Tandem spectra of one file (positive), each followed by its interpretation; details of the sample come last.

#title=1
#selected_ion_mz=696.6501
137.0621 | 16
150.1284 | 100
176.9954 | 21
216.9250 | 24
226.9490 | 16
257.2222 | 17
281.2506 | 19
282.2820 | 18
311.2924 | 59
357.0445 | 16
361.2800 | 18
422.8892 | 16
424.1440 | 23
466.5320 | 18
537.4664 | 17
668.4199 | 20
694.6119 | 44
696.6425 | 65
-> Small ions: 150.1284 C10H16N+. tR 14.0 min.

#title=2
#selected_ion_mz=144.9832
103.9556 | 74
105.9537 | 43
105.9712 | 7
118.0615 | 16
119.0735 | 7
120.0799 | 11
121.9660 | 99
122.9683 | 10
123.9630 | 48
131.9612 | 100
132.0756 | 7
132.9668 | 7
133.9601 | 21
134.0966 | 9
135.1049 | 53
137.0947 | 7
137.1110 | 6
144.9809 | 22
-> Likely inorganic or metal-containing ion. tR 14.4 min.

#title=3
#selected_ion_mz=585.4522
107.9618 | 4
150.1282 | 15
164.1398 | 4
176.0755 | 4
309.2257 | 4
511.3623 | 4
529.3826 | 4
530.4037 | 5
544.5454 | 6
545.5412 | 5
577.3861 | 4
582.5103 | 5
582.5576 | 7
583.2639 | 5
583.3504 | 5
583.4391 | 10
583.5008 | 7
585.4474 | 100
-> Precursor loses C4H8 to 529.3826. Small ions: 150.1282 C10H16N+. tR 14.2 min.

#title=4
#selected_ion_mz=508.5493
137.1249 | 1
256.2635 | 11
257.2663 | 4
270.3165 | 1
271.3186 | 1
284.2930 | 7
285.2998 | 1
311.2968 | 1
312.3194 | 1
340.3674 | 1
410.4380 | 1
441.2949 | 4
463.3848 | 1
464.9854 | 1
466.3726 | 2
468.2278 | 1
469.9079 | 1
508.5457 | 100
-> Peaks explained: 410.4380 C27H56NO+, 284.2930 C18H38NO+, 270.3165 C18H40N+, 256.2635 C16H34NO+. Ion C34H70NO+, likely [M+H]+ of C34H69NO; structure open. Class: Fatty Acyls. tR 13.8 min.
Candidates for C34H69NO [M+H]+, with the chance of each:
0.38 N-octadecylhexadecanamide, CCCCCCCCCCCCCCCCCCNC(=O)CCCCCCCCCCCCCCC
0.22 N-hexadecyloctadecanamide, CCCCCCCCCCCCCCCCCC(=O)NCCCCCCCCCCCCCCCC
0.40 other

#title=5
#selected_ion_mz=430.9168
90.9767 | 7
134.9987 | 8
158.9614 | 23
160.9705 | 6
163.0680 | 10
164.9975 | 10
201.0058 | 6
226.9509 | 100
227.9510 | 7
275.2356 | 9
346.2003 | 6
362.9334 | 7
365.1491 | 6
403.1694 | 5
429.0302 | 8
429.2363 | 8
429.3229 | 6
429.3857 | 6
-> Likely inorganic or metal-containing ion. tR 14.4 min.

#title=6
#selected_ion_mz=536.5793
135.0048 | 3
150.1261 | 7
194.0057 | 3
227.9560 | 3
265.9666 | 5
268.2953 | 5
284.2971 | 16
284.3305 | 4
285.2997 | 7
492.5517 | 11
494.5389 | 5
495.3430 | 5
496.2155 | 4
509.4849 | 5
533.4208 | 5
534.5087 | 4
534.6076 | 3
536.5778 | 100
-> Best ion formula, uncertain: C36H74NO+. This scan alone may not settle the call. tR 14.2 min.

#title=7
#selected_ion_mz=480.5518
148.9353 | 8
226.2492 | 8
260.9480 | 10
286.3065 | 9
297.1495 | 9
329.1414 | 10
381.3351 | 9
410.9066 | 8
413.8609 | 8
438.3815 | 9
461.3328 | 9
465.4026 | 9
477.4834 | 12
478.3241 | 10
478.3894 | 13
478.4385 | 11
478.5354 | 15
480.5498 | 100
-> Best ion formula, uncertain: C33H70N+. tR 14.3 min.

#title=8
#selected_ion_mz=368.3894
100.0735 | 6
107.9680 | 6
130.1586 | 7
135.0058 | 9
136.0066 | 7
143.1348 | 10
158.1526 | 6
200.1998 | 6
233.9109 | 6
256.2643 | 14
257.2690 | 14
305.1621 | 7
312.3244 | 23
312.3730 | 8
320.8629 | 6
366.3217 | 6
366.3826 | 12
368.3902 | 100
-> Precursor loses C4H8 to 312.3244. Best ion formula, uncertain: C24H50NO+. tR 14.2 min.

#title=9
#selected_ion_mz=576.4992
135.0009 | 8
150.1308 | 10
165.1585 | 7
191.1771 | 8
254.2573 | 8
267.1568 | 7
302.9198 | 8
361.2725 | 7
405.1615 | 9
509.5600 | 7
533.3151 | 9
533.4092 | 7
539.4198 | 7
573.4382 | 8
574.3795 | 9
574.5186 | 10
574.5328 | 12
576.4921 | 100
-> Best ion formula, uncertain: C34H67NNaO4+. Another ion of the same compound would help confirm this. tR 14.0 min.

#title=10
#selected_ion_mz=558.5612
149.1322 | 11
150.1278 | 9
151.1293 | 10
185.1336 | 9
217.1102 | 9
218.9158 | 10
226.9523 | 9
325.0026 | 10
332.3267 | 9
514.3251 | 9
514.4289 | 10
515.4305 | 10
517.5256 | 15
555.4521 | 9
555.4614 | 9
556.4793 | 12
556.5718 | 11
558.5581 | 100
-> Best ion formula, uncertain: C36H73NNaO+. Another ion of the same compound would help confirm this. tR 14.3 min.

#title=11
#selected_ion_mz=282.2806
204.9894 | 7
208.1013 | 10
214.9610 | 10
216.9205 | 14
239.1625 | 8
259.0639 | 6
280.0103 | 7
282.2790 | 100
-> Best ion formula, uncertain: C18H36NO+. tR 13.8 min.

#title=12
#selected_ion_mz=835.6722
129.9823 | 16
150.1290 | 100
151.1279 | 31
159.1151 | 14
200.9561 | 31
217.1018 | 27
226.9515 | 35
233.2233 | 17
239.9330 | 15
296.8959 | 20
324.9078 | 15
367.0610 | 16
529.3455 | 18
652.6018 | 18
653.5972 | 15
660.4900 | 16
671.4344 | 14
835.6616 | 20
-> Best ion formula, uncertain: C47H93N2NaO6P+. Another ion of the same compound would help confirm this. tR 13.9 min.

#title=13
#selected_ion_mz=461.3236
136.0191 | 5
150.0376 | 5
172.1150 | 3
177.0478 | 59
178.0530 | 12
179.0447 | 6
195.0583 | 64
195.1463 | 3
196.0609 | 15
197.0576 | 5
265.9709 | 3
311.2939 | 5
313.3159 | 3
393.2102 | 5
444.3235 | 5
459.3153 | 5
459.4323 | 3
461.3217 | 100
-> Ion C27H45N2O2S+, likely [M+H]+ of C27H44N2O2S; structure open. Class: Benzothiazoles. tR 13.9 min.
Candidates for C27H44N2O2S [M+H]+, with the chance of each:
0.14 CCCCCCCCCCCCCCCCCC(=O)OCCNc1nc2ccccc2s1 (in silico)
0.86 other

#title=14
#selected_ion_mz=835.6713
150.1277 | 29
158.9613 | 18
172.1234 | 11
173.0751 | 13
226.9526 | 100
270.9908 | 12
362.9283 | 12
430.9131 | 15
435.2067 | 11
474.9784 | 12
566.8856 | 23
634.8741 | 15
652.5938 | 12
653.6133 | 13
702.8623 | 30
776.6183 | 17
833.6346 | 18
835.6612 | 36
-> Best ion formula, uncertain: C47H93N2NaO6P+. Another ion of the same compound would help confirm this. Much of the strong signal is not assigned to this ion. tR 14.5 min.

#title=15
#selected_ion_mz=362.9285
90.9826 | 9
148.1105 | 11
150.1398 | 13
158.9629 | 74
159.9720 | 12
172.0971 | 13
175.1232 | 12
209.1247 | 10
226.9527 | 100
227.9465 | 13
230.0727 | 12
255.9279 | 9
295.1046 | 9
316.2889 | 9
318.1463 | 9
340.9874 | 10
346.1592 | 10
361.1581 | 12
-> Likely inorganic or metal-containing ion. This scan alone may not settle the call. tR 14.4 min.

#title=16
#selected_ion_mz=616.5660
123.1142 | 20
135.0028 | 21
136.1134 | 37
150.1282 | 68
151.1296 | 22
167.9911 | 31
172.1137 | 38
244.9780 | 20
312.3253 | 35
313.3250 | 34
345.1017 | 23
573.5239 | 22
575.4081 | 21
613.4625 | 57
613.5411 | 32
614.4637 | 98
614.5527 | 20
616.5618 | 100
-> Small ions: 150.1282 C10H16N+, 136.1134 C9H14N+. tR 14.3 min.

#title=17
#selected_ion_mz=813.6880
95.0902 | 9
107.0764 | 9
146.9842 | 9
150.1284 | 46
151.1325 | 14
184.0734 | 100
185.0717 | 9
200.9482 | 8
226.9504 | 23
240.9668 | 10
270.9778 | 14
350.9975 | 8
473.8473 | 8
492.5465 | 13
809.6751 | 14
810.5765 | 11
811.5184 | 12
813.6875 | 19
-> Probably SM 42:2;O2, C47H93N2O6P, as [M+H]+. tR 14.5 min.

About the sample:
Species: Fusobacterium nucleatum
MS platform: maXis
Material: biofilm extract
Title: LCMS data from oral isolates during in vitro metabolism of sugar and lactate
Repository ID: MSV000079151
